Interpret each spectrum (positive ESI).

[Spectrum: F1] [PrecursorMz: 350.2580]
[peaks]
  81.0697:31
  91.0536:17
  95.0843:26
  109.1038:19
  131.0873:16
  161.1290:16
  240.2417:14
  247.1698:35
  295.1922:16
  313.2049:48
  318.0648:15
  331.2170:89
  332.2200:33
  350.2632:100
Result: Unassigned. Observed at 9.3 min.

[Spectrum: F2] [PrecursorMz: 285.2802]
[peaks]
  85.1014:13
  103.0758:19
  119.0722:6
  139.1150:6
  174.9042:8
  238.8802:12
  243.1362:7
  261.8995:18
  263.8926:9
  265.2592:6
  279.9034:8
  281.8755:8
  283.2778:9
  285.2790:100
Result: Tentative composition C18H37O2+. Observed at 11.0 min.

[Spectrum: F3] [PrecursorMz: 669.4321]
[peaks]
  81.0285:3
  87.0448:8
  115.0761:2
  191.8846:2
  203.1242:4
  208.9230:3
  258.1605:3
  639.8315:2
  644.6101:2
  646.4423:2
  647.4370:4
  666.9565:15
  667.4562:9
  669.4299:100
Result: No annotation. Observed at 11.4 min.

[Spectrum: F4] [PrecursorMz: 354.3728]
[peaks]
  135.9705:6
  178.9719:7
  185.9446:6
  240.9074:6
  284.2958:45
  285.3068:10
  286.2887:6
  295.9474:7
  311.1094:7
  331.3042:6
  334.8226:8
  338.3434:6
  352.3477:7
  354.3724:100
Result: Tentative composition C23H48NO+. Observed at 11.7 min.

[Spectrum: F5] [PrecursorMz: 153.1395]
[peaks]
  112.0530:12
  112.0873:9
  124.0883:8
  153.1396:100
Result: Tentative composition C9H17N2+. This scan alone may not settle the call. Observed at 14.3 min.

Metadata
Organism: Mus musculus
Mass spectrometer: maXis
Material: small intestine
Study: CalTech murine model autism study
